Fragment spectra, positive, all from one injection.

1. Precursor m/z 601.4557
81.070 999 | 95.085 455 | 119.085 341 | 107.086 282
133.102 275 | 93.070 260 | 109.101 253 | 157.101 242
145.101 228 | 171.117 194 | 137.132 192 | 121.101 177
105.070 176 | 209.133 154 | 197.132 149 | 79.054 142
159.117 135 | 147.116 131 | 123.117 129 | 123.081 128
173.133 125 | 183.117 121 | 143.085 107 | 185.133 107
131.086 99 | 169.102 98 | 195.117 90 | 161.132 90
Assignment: By mass alone: 173.133 C13H17+, 171.117 C13H15+, 169.102 C13H13+, 161.132 C12H17+, 159.117 C12H15+, 157.101 C12H13+, 147.116 C11H15+, 145.101 C11H13+, 143.085 C11H11+, 137.132 C10H17+, 133.102 C10H13+, 131.086 C10H11+, 123.117 C9H15+, 123.081 C8H11O+, 119.085 C9H11+, 109.101 C8H13+, 107.086 C8H11+, 105.070 C8H9+, 95.085 C7H11+, 93.070 C7H9+, 81.070 C6H9+, 79.054 C6H7+. Tentative formulas, best first: C36H61N2O5+ 0.21. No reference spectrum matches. tR 10.0 min.

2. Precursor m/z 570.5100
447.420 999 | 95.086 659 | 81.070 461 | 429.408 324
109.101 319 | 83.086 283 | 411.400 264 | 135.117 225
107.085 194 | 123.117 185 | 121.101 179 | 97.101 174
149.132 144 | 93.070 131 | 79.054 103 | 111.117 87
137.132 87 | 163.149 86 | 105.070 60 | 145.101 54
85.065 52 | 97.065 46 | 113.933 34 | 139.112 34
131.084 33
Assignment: By mass alone: 149.132 C11H17+, 145.101 C11H13+, 137.132 C10H17+, 135.117 C10H15+, 123.117 C9H15+, 111.117 C8H15+, 109.101 C8H13+, 107.085 C8H11+, 105.070 C8H9+, 97.101 C7H13+, 95.086 C7H11+, 93.070 C7H9+, 85.065 C5H9O+, 83.086 C6H11+, 81.070 C6H9+, 79.054 C6H7+. Tentative formulas, best first: C34H68NO5+ 0.25. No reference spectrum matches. tR 10.1 min.

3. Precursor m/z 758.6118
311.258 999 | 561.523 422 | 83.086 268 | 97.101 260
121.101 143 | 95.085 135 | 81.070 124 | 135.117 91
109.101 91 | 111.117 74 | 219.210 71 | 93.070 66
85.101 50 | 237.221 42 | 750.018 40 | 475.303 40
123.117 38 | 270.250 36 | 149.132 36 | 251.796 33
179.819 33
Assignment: Tentative formulas, best first: C43H84NO9+ 0.59. The first would be C43H83NO9 as [M+H]+. Under C43H84NO9+: fragment formulas: 561.523 C37H69O3+, 311.258 C19H35O3+, 237.221 C16H29O+, 219.210 C16H27+, 135.117 C10H15+, 111.117 C8H15+, 109.101 C8H13+, 97.101 C7H13+, 95.085 C7H11+, 93.070 C7H9+, 85.101 C6H13+, 83.086 C6H11+, 81.070 C6H9+. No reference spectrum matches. tR 11.7 min.

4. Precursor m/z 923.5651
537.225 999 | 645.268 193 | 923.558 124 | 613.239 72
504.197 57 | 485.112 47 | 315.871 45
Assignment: C56H76N4NaO6+; most likely C56H76N4O6 as [M+Na]+. No structure assigned. Class: Tetrapyrroles and derivatives. Another ion of the same compound would help confirm this. (p = 0.88). tR 11.4 min.
Fragment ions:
m/z 504.197 C36H26NO2+
m/z 613.239 C35H34N4NaO5+
m/z 923.558 C56H76N4NaO6+ precursor

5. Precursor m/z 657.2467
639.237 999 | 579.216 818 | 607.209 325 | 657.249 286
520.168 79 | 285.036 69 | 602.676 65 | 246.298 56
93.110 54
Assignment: Mass differences fit H2O to 639.237. Tentative formulas, best first: C39H38NaO8+ 0.44. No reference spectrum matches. tR 9.6 min.

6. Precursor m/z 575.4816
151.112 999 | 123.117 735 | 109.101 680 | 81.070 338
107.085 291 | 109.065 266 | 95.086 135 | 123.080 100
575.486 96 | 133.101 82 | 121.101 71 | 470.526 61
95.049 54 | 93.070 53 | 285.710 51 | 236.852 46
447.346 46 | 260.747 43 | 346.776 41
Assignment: Tentative formulas, best first: C40H63O2+ 0.88. Under C40H63O2+: assigned ions: 151.112 C10H15O+, 133.101 C10H13+, 123.117 C9H15+, 123.080 C8H11O+, 109.101 C8H13+, 109.065 C7H9O+, 107.085 C8H11+, 95.086 C7H11+, 95.049 C6H7O+, 93.070 C7H9+, 81.070 C6H9+. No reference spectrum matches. tR 11.1 min.

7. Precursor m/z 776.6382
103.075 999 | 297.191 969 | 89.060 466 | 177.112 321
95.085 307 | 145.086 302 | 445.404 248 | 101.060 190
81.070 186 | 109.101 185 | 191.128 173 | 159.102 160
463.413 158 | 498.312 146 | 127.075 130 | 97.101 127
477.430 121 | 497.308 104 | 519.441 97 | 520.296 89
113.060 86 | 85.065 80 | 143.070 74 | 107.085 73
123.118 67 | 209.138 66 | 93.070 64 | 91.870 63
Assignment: By mass alone: 159.102 C8H15O3+, 145.086 C7H13O3+, 143.070 C7H11O3+, 127.075 C7H11O2+, 113.060 C6H9O2+, 109.101 C8H13+, 107.085 C8H11+, 103.075 C5H11O2+, 101.060 C5H9O2+, 97.101 C7H13+, 95.085 C7H11+, 93.070 C7H9+, 89.060 C4H9O2+, 85.065 C5H9O+, 81.070 C6H9+. No formula scored well. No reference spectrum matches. tR 10.7 min.

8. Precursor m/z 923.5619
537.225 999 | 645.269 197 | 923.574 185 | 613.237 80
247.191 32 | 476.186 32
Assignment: C56H76N4NaO6+; most likely C56H76N4O6 as [M+Na]+. No structure assigned. Class: Tetrapyrroles and derivatives. Another ion of the same compound would help confirm this. (p = 0.79). tR 11.4 min.

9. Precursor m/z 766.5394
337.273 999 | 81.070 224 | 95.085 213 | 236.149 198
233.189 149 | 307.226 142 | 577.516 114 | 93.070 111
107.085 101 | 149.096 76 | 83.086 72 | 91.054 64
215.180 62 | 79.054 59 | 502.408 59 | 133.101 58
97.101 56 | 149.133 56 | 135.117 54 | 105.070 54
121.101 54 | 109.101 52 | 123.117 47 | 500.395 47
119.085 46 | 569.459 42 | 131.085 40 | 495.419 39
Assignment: Tentatively the lipid PE 36:2 (C41H78NO8P, [M+Na]+). A better scan would help confirm this. (p = 0.56). tR 9.9 min.
Fragment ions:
m/z 79.054 C6H7+
m/z 81.070 C6H9+
m/z 83.086 C6H11+
m/z 91.054 C7H7+
m/z 93.070 C7H9+
m/z 95.085 C7H11+
m/z 97.101 C7H13+
m/z 105.070 C8H9+
m/z 107.085 C8H11+
m/z 109.101 C8H13+
m/z 119.085 C9H11+
m/z 123.117 C9H15+
m/z 131.085 C10H11+
m/z 133.101 C10H13+
m/z 135.117 C10H15+
m/z 149.096 C10H13O+
m/z 149.133 C11H17+
m/z 215.180 C16H23+
m/z 233.189 C16H25O+
m/z 236.149 C10H22NO5+
m/z 337.273 C21H37O3+
m/z 577.516 C35H70NaO4+

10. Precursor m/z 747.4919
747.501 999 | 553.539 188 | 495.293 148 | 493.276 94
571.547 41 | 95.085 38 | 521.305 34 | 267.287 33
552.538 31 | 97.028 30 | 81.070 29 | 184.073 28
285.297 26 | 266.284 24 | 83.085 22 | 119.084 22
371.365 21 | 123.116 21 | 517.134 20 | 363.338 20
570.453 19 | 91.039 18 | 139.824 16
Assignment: By mass alone: 123.116 C9H15+, 97.028 C5H5O2+, 95.085 C7H11+, 91.039 C3H7O3+, 83.085 C6H11+, 81.070 C6H9+. No formula scored well. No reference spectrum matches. tR 10.0 min.

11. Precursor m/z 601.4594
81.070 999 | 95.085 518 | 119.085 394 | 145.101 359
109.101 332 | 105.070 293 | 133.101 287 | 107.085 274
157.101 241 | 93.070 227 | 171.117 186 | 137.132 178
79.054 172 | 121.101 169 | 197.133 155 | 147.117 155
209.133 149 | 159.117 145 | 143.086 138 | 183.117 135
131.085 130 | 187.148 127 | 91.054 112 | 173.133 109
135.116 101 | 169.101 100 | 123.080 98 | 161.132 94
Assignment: Tentative formulas, best first: C34H66O6P+ 0.53; C41H61O3+ 0.15. The first would be C34H65O6P as [M+H]+. Under C34H66O6P+: fragment formulas: 209.133 C16H17+, 197.133 C15H17+, 187.148 C14H19+, 183.117 C14H15+, 173.133 C13H17+, 171.117 C13H15+, 169.101 C13H13+, 161.132 C12H17+, 159.117 C12H15+, 157.101 C12H13+, 147.117 C11H15+, 145.101 C11H13+, 143.086 C11H11+, 137.132 C10H17+, 135.116 C10H15+, 133.101 C10H13+, 131.085 C10H11+, 123.080 C8H11O+, 119.085 C9H11+, 109.101 C8H13+, 107.085 C8H11+, 105.070 C8H9+, 95.085 C7H11+, 93.070 C7H9+, 91.054 C7H7+, 81.070 C6H9+, 79.054 C6H7+. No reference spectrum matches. tR 10.0 min.

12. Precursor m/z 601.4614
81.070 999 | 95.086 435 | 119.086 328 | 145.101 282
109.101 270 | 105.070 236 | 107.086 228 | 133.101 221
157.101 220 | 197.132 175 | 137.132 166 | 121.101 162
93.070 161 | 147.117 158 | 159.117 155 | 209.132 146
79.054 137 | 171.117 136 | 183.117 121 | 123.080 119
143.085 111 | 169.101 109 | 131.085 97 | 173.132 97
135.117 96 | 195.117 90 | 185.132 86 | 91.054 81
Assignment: Tentative formulas, best first: C41H61O3+ 0.72. The first would be C41H60O3 as [M+H]+. Under C41H61O3+: peaks explained: 209.132 C16H17+, 197.132 C15H17+, 195.117 C15H15+, 185.132 C14H17+, 183.117 C14H15+, 173.132 C13H17+, 171.117 C13H15+, 169.101 C13H13+, 159.117 C12H15+, 157.101 C12H13+, 147.117 C11H15+, 145.101 C11H13+, 143.085 C11H11+, 137.132 C10H17+, 135.117 C10H15+, 133.101 C10H13+, 131.085 C10H11+, 123.080 C8H11O+, 119.086 C9H11+, 109.101 C8H13+, 107.086 C8H11+, 105.070 C8H9+, 95.086 C7H11+, 93.070 C7H9+, 91.054 C7H7+, 81.070 C6H9+, 79.054 C6H7+. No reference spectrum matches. tR 10.0 min.

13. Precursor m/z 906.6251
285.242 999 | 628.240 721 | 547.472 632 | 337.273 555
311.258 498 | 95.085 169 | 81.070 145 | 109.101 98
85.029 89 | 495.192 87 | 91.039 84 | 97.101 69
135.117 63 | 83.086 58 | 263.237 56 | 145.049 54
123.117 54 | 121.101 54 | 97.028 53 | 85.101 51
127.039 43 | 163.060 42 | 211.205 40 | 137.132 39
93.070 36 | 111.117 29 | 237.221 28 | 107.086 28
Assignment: By mass alone: 135.117 C10H15+, 123.117 C9H15+, 109.101 C8H13+, 97.101 C7H13+, 97.028 C5H5O2+, 95.085 C7H11+, 91.039 C3H7O3+, 85.101 C6H13+, 85.029 C4H5O2+, 83.086 C6H11+, 81.070 C6H9+. No formula scored well. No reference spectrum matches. tR 9.6 min.

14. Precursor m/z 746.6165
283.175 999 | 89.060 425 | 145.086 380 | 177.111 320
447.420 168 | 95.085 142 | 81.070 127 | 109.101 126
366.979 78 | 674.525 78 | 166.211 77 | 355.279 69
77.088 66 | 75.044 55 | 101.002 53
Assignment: Ion formula probably C42H84NO9+. (p = 0.63). tR 10.4 min.
Fragment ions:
m/z 75.044 C3H7O2+
m/z 81.070 C6H9+
m/z 95.085 C7H11+
m/z 109.101 C8H13+
m/z 145.086 C7H13O3+
m/z 283.175 C12H27O7+

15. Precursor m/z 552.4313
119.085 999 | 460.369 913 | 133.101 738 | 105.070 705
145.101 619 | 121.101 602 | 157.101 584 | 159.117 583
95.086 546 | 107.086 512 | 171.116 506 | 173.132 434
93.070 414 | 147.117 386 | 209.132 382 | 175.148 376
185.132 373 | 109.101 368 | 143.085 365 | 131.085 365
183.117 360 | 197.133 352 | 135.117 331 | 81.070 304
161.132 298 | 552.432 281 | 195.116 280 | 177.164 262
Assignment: By mass alone: 173.132 C13H17+, 171.116 C13H15+, 161.132 C12H17+, 159.117 C12H15+, 157.101 C12H13+, 147.117 C11H15+, 145.101 C11H13+, 143.085 C11H11+, 135.117 C10H15+, 133.101 C10H13+, 131.085 C10H11+, 119.085 C9H11+, 109.101 C8H13+, 107.086 C8H11+, 105.070 C8H9+, 95.086 C7H11+, 93.070 C7H9+, 81.070 C6H9+. Tentative formulas, best first: C38H54N3+ 0.12. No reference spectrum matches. tR 11.2 min.

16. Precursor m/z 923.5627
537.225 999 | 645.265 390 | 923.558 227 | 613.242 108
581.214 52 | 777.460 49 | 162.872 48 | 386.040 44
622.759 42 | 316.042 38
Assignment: C56H76N4NaO6+; most likely C56H76N4O6 as [M+Na]+. No structure assigned. Another ion of the same compound would help confirm this. (p = 0.71). tR 11.5 min.
Fragment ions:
m/z 581.214 C34H30N4NaO4+
m/z 613.242 C35H34N4NaO5+
m/z 645.265 C36H38N4NaO6+
m/z 923.558 C56H76N4NaO6+ precursor

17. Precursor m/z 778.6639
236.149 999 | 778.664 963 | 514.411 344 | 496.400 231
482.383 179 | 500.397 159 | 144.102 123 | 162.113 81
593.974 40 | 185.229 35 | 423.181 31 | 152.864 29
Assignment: By mass alone: 162.113 C7H16NO3+, 144.102 C7H14NO2+. No formula scored well. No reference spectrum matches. tR 11.0 min.

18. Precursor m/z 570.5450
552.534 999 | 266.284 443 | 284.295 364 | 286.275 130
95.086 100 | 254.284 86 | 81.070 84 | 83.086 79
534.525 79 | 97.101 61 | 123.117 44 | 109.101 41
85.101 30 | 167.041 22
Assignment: Tentatively the lipid Cer 35:0;O3 (C35H71NO4, [M+H]+). (p = 0.50). tR 11.4 min.
Fragment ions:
m/z 81.070 C6H9+
m/z 83.086 C6H11+
m/z 95.086 C7H11+
m/z 97.101 C7H13+
m/z 109.101 C8H13+
m/z 123.117 C9H15+
m/z 254.284 C17H36N+
m/z 266.284 C18H36N+
m/z 284.295 C18H38NO+
m/z 286.275 C17H36NO2+
m/z 534.525 C35H68NO2+ loss of 2 H2O
m/z 552.534 C35H70NO3+ loss of H2O

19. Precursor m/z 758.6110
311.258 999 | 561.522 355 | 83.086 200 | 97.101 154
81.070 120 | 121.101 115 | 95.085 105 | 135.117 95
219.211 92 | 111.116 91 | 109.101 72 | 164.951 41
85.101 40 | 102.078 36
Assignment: By mass alone: 135.117 C10H15+, 111.116 C8H15+, 109.101 C8H13+, 97.101 C7H13+, 95.085 C7H11+, 83.086 C6H11+, 81.070 C6H9+. Tentative formulas, best first: C43H84NO9+ 0.50. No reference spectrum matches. tR 11.7 min.

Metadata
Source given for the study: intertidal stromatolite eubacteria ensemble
MS platform: Q Exactive
Preparation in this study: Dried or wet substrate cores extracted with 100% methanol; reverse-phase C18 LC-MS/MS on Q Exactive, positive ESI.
Run details: setting: Middle of pool; extract: methanol (100%); material: stromatolite substrate core; core depth: middle; time: day 2; method: C18 reverse phase, positive ESI, Q Exactive
Dataset: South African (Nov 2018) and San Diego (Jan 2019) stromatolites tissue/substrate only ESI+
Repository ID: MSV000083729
